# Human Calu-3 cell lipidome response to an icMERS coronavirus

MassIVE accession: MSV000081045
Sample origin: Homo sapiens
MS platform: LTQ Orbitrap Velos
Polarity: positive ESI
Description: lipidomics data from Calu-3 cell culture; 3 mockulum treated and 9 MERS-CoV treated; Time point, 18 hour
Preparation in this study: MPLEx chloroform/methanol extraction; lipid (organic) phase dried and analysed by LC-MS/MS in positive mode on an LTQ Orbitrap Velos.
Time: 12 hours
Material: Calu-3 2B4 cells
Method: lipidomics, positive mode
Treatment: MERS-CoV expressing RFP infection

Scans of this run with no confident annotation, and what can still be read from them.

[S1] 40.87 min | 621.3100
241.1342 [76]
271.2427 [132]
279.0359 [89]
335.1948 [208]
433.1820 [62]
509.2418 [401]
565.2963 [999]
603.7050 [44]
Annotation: Composition C33H51O7P2+; not identified further. A better scan would help confirm this. Much of the strong signal is not assigned to this ion.

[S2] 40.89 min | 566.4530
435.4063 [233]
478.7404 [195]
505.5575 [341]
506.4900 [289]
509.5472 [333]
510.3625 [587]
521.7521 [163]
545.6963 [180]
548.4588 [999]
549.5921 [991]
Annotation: Composition C30H65NO6P+; not identified further. A better scan would help confirm this. Much of the strong signal is not assigned to this ion.

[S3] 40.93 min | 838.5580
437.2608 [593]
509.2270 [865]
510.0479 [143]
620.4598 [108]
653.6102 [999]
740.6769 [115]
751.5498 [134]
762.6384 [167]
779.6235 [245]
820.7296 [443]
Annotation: Best ion formula, uncertain: C46H81NO10P+.

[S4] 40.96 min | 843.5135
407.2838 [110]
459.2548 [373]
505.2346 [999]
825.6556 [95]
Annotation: C46H77NaO10P+; most likely C46H77O10P as [M+Na]+. No structure assigned. Class: Glycerophospholipids. A better scan would help confirm this. (p = 0.89)

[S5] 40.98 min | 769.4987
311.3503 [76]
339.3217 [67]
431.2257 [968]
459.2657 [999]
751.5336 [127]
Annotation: Best ion formula, uncertain: C40H75NaO10P+. This ion alone may not settle the call.

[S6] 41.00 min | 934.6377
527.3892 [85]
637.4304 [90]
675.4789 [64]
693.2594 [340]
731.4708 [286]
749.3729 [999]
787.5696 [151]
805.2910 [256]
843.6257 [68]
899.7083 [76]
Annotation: Best ion formula, uncertain: C56H88NO10+. A better scan would help confirm this. Much of the strong signal is not assigned to this ion.

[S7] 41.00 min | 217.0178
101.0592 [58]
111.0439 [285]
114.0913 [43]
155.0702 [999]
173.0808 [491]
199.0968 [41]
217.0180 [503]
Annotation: Small ions: 111.0439 C6H7O2+.

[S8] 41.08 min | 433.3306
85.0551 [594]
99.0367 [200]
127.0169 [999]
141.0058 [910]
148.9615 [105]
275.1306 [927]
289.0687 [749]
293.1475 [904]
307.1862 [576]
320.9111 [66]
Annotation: Best ion formula, uncertain: C27H45O4+. A better scan would help confirm this. Much of the strong signal is not assigned to this ion.

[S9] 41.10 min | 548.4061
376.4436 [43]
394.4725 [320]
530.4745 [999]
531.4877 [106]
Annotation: Best ion formula, uncertain: C29H59NO6P+. A better scan would help confirm this. Much of the strong signal is not assigned to this ion.

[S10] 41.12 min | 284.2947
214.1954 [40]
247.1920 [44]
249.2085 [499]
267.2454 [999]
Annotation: Best ion formula, uncertain: C18H38NO+. Much of the strong signal is not assigned to this ion.

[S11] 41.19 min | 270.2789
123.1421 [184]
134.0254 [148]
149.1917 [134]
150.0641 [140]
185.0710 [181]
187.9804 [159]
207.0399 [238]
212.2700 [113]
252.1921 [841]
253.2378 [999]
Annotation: Best ion formula, uncertain: C17H36NO+. Much of the strong signal is not assigned to this ion.

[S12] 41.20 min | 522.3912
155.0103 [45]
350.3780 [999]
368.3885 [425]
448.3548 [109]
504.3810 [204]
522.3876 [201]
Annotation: A weak lead: LPE O-22:1, C27H56NO6P, [M+H]+. (p = 0.91).
Peak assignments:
m/z 522.3876 precursor
m/z 504.3810 C27H55NO5P+ loss of H2O
m/z 448.3548 C24H51NO4P+ loss of C3H6O2
m/z 368.3885 C24H50NO+ loss of C3H7O5P
m/z 350.3780 C24H48N+ loss of C3H9O6P
m/z 155.0103 C3H8O5P+

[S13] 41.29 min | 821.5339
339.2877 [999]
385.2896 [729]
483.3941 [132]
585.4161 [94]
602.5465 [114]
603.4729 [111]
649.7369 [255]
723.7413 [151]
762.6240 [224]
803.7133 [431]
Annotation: C46H78O10P+; most likely C46H77O10P as [M+H]+. No structure assigned. Class: Glycerophospholipids. A better scan would help confirm this. (p = 0.73).
Peak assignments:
m/z 603.4729 C34H68O6P+
m/z 585.4161 C36H57O6+
m/z 483.3941 C29H56O3P+
m/z 385.2896 C29H37+
m/z 339.2877 C21H39O3+

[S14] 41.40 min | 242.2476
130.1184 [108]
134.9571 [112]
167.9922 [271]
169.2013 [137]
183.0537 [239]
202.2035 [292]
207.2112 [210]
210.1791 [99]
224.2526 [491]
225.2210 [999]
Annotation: Best ion formula, uncertain: C15H32NO+. Much of the strong signal is not assigned to this ion.

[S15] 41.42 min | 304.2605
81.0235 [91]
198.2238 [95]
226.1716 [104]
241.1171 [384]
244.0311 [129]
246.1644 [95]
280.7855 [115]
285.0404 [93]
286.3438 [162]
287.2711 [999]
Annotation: Composition C18H35NNaO+; not identified further. This ion alone may not settle the call. Much of the strong signal is not assigned to this ion.

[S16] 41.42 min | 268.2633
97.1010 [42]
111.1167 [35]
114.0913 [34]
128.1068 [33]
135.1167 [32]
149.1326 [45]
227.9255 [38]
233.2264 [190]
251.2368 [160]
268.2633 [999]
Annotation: A weak lead: FA 17:1 amide, C17H33NO, [M+H]+. (p = 0.57).
Peak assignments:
m/z 268.2633 precursor
m/z 251.2368 C17H31O+ loss of NH3
m/z 233.2264 C17H29+ loss of H2O + NH3
m/z 135.1167 C10H15+ loss of C7H19NO
m/z 128.1068 C7H14NO+ loss of C10H20
m/z 114.0913 C6H12NO+ loss of C11H22
m/z 111.1167 C8H15+ loss of C9H19NO
m/z 97.1010 C7H13+ loss of C10H21NO

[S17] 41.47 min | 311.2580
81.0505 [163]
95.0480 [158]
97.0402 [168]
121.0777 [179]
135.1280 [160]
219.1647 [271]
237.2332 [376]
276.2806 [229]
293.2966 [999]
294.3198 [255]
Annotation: Composition C19H35O3+; not identified further. A better scan would help confirm this. Much of the strong signal is not assigned to this ion.

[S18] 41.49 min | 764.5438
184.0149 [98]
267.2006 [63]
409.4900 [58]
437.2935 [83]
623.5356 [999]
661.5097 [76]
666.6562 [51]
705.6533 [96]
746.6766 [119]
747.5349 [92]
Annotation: Best ion formula, uncertain: C40H79NO10P+. A better scan would help confirm this. (p = 0.74).
Peak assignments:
m/z 623.5356 C35H76O6P+ loss of C5H3NO4
m/z 184.0149 C7H7NO3P+

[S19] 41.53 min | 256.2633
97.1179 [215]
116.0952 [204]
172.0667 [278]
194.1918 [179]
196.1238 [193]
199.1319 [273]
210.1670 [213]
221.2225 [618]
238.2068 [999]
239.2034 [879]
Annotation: Best ion formula, uncertain: C16H34NO+. A better scan would help confirm this. Much of the strong signal is not assigned to this ion.

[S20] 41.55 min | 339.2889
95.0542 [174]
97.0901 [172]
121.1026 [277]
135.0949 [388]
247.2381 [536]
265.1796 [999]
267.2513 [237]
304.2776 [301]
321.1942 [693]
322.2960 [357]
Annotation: Best ion formula, uncertain: C21H39O3+. Much of the strong signal is not assigned to this ion.

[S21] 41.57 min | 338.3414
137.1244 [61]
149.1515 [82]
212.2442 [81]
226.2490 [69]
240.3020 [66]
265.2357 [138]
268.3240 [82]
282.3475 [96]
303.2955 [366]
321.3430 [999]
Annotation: Composition C22H44NO+; not identified further. A better scan would help confirm this. Much of the strong signal is not assigned to this ion.

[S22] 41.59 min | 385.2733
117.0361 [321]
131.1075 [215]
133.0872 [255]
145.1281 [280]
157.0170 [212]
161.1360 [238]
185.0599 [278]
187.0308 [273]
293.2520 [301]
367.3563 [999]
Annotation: Composition C25H37O3+; not identified further. A better scan would help confirm this. Much of the strong signal is not assigned to this ion.

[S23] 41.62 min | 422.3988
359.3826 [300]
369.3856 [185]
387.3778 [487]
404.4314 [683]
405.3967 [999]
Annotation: Best ion formula, uncertain: C27H52NO2+. A better scan would help confirm this. Much of the strong signal is not assigned to this ion.

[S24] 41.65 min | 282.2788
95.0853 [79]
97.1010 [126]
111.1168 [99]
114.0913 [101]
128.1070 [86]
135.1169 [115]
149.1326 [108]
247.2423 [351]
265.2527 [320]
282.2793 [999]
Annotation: A weak lead: FA 18:1 amide, C18H35NO, [M+H]+. (p = 0.61).
Peak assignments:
m/z 282.2793 precursor
m/z 265.2527 C18H33O+ loss of NH3
m/z 247.2423 C18H31+ loss of H2O + NH3
m/z 149.1326 C11H17+ loss of C7H19NO
m/z 135.1169 C10H15+ loss of C8H21NO
m/z 128.1070 C7H14NO+ loss of C11H22
m/z 114.0913 C6H12NO+ loss of C12H24
m/z 111.1168 C8H15+ loss of C10H21NO
m/z 97.1010 C7H13+ loss of C11H23NO
m/z 95.0853 C7H11+ loss of C11H25NO

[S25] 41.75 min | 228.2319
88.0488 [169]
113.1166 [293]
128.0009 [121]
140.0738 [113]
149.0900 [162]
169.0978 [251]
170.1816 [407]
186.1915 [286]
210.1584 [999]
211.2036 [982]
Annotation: Best ion formula, uncertain: C14H30NO+. Much of the strong signal is not assigned to this ion.

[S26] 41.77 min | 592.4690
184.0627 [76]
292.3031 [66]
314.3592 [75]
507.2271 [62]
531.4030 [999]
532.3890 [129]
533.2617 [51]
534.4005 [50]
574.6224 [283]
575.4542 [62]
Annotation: C32H67NO6P+; most likely C32H66NO6P as [M+H]+. No structure assigned. Class: Glycerophospholipids. A better scan would help confirm this. (p = 0.91)

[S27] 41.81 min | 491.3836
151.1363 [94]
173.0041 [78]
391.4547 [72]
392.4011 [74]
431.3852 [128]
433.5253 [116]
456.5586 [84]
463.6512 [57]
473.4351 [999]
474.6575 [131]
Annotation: Best ion formula, uncertain: C29H51N2O4+. A better scan would help confirm this. Much of the strong signal is not assigned to this ion.

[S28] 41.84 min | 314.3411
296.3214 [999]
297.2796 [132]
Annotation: Best ion formula, uncertain: C20H44NO+. A better scan would help confirm this. Much of the strong signal is not assigned to this ion.

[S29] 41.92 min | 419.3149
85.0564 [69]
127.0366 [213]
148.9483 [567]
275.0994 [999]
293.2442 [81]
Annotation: Best ion formula, uncertain: C26H43O4+. Much of the strong signal is not assigned to this ion.

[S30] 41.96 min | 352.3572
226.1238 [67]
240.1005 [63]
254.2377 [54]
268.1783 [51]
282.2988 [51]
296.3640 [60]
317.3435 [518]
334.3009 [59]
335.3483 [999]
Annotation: Composition C23H46NO+; not identified further. A better scan would help confirm this. Much of the strong signal is not assigned to this ion.

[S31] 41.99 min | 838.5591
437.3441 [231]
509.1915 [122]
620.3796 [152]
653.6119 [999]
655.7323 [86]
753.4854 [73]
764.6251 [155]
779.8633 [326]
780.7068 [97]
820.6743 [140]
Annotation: Best ion formula, uncertain: C46H81NO10P+. A better scan would help confirm this.

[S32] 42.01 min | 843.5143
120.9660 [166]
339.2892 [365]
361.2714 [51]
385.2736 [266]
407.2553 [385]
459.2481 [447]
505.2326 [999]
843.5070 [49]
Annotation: Best ion formula, uncertain: C46H77NaO10P+.
Peak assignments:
m/z 843.5070 precursor
m/z 459.2481 C21H41NaO7P+
m/z 385.2736 C25H37O3+
m/z 361.2714 C21H38NaO3+
m/z 339.2892 C21H39O3+

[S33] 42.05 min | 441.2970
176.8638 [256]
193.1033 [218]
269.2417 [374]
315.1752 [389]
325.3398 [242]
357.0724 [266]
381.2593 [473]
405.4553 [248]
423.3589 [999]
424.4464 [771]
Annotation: Best ion formula, uncertain: C26H42NaO4+. A better scan would help confirm this.

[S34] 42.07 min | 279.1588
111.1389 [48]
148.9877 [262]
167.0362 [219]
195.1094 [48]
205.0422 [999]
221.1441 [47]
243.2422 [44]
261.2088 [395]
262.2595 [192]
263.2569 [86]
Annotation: Composition C16H23O4+; not identified further. A better scan would help confirm this. Much of the strong signal is not assigned to this ion.
